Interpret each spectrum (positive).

MsmsSpectrum(spectrumId="F1", parentMz=514.2855, mzs=[126.0212, 147.1189, 157.0999, 159.1158, 161.1319, 171.1158, 173.1351, 183.1183, 185.1312, 197.1314, 199.1468, 201.1640, 208.0641, 209.1299, 211.1474, 213.1626, 215.1406, 225.1637, 227.1425, 227.1793, 228.1408, 229.1567, 241.1925, 248.0947, 255.1730, 295.2419, 309.2585, 319.2452, 320.2421, 335.2292, 337.2499, 338.2548, 462.1657, 462.2664, 463.2702, 480.2780], intensities=[18.2, 5.7, 4.4, 8.4, 4.4, 4.1, 4.1, 4.8, 10.7, 5.1, 15.2, 6.1, 26.9, 15.5, 8.8, 20.5, 5.1, 7.8, 39.8, 13.1, 4.5, 7.2, 7.0, 5.3, 5.2, 5.7, 4.7, 31.3, 4.4, 5.5, 65.6, 15.9, 4.7, 100.0, 21.7, 4.4], ann=["C2H8NO3S+", "C8H19S+", "C12H13+", "C12H15+", "C12H17+", "C13H15+", "C10H21S+", "", "C14H17+", "C15H17+", "C15H19+", "C15H21+", "C7H14NO4S+", "C16H17+", "C16H19+", "C16H21+", "C15H19O+", "C17H21+", "C16H19O+", "C17H23+", "C12H22NOS+", "C16H21O+", "C18H25+", "C10H18NO4S+", "C18H23O+", "", "", "", "", "", "C24H33O+", "", "", "", "", ""])
Annotation: Composition C26H44NO7S+; not identified further. Class: Steroids and steroid derivatives. Eluted at 255 s.

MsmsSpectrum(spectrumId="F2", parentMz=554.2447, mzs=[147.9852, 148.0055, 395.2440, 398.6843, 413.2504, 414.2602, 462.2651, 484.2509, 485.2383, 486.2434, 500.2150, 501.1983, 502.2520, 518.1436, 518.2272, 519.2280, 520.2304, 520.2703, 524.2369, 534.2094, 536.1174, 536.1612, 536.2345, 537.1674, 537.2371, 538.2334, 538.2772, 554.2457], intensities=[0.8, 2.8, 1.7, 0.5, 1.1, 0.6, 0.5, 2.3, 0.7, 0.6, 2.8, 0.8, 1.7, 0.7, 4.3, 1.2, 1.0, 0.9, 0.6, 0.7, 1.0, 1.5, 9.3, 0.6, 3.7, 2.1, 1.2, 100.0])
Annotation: Losses from the precursor: H2O to 536.2345, 2 H2O to 518.2272, 3 H2O to 500.2150. Eluted at 260 s.

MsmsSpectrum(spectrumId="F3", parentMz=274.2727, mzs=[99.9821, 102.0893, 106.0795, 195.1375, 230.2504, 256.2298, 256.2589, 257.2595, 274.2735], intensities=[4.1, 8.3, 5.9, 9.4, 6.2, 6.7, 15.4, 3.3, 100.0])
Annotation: Composition C16H36NO2+; not identified further. This scan alone may not settle the call. Eluted at 286 s.

MsmsSpectrum(spectrumId="F4", parentMz=482.3586, mzs=[104.0644, 104.1064, 105.1076, 125.0011, 142.9898, 167.9829, 184.0726, 185.0790, 240.0964, 300.9279, 339.2738, 421.2044, 482.3576], intensities=[3.1, 69.3, 4.5, 20.2, 3.0, 4.8, 100.0, 8.5, 3.0, 3.0, 3.0, 4.1, 23.1], ann=["", "C5H14NO+", "", "C2H6O4P+", "", "", "", "", "", "", "", "", "C24H53NO6P+ (precursor)"])
Annotation: Likely the lipid LPC O-16:0 (C24H52NO6P, [M+H]+). Eluted at 360 s.

MsmsSpectrum(spectrumId="F5", parentMz=482.3585, mzs=[98.9812, 104.1069, 105.1099, 124.9989, 133.0680, 143.0163, 166.0658, 184.0713, 185.0752, 186.0510, 240.0899, 314.0818, 421.2110, 480.3418], intensities=[3.5, 100.0, 8.9, 33.6, 2.5, 2.6, 2.4, 97.9, 9.5, 2.8, 4.1, 2.7, 4.4, 4.1], ann=["", "C5H14NO+", "", "C2H6O4P+", "", "", "", "", "", "", "", "", "", ""])
Annotation: Likely the lipid LPC O-16:0 (C24H52NO6P, [M+H]+). Eluted at 361 s.

MsmsSpectrum(spectrumId="F6", parentMz=716.5253, mzs=[95.0758, 107.0926, 109.1055, 135.1198, 184.0725, 185.0737, 193.1583, 239.2325, 263.2142, 306.2765, 313.2723, 451.2244, 506.9600, 542.4521, 542.4999, 575.4930, 576.4998, 653.3895, 666.4789, 667.4592], intensities=[9.2, 5.3, 9.7, 4.7, 100.0, 6.1, 4.9, 6.5, 7.7, 10.2, 5.7, 4.6, 4.7, 6.7, 5.8, 55.3, 29.9, 5.3, 7.8, 4.5], ann=["", "", "", "", "", "", "C13H21O+", "", "", "C20H36NO+", "C19H37O3+", "", "", "", "", "", "C36H66NO4+", "", "C38H69NO6P+ (CH6O2 lost)", ""])
Annotation: A weak lead: PE 34:2, C39H74NO8P, [M+H]+. This scan alone may not settle the call. Eluted at 413 s.

MsmsSpectrum(spectrumId="F7", parentMz=738.4979, mzs=[95.0904, 120.9447, 120.9669, 137.1373, 146.0023, 146.9784, 147.1145, 159.1177, 164.0085, 177.1798, 182.0233, 184.0732, 185.0718, 203.1825, 229.2108, 239.2358, 282.2821, 313.2701, 314.2715, 337.2597, 349.2251, 543.4656, 556.5098, 575.4839, 576.5063, 597.4131, 597.4882, 598.4839, 599.4138, 599.5026, 600.4510, 600.5002, 601.5168, 680.5253, 695.4378, 696.4426], intensities=[9.6, 12.5, 21.3, 18.1, 7.1, 14.4, 8.1, 8.9, 78.5, 6.2, 8.5, 100.0, 7.4, 11.6, 6.1, 10.5, 9.0, 56.4, 7.9, 7.5, 8.0, 6.6, 9.5, 19.3, 8.2, 12.5, 22.3, 11.8, 7.9, 77.9, 10.5, 30.5, 65.1, 12.8, 8.0, 8.5], ann=["", "", "C2H2O4P+", "", "", "", "", "C12H15+", "", "", "", "", "", "", "", "C16H31O+", "", "C19H37O3+", "", "", "", "", "", "", "", "", "", "", "", "C37H68NaO4+", "", "", "C37H70NaO4+", "", "", ""])
Annotation: Best ion formula, uncertain: C39H74NNaO8P+. Another ion of the same compound would help confirm this. Eluted at 437 s.

MsmsSpectrum(spectrumId="F8", parentMz=739.5703, mzs=[109.1023, 120.9668, 135.1154, 146.9821, 147.1110, 149.1214, 163.1535, 164.0064, 184.0723, 185.0732, 189.1615, 203.1798, 263.2335, 265.2487, 306.2922, 308.2763, 313.2758, 330.2817, 337.2694, 556.5103, 557.5114, 575.4312, 575.5045, 576.4995, 597.4702, 598.4568, 598.4894, 599.4722, 600.4380, 600.5137, 601.5176, 602.5227, 680.4922, 681.5038, 695.4568, 739.5810], intensities=[7.1, 20.1, 11.3, 22.5, 6.1, 4.1, 4.2, 43.1, 100.0, 4.4, 4.4, 5.7, 7.8, 10.9, 4.4, 4.1, 23.1, 4.0, 6.6, 35.0, 18.8, 4.2, 12.9, 6.0, 10.7, 4.2, 6.6, 14.2, 4.5, 9.0, 69.0, 18.2, 21.4, 7.8, 7.1, 9.2], ann=["C8H13+", "C2H2O4P+", "C10H15+", "C4H4O4P+", "C6H15N2O2+", "", "", "", "", "", "", "C15H23+", "", "", "", "", "", "C22H36NO+", "", "C37H66NO2+", "", "", "", "", "C34H66N2O4P+", "C34H65NO5P+", "", "C35H68O5P+", "C33H63NO6P+", "", "", "", "C39H71NO6P+ (C3H9N lost)", "", "", "C42H80N2O6P+ (precursor)"])
Annotation: A weak lead: SM 37:3;O3, C42H81N2O7P, [M+H-H2O]+. Eluted at 452 s.

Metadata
Source given for the study: animalia
Mass spectrometer: maXis
Preparation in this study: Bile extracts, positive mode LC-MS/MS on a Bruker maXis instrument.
Method: positive mode LC-MS/MS, maXis
Material: bile
Project: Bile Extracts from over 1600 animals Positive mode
Tags: Bile Acids, Animals, Bile Salts
Accession: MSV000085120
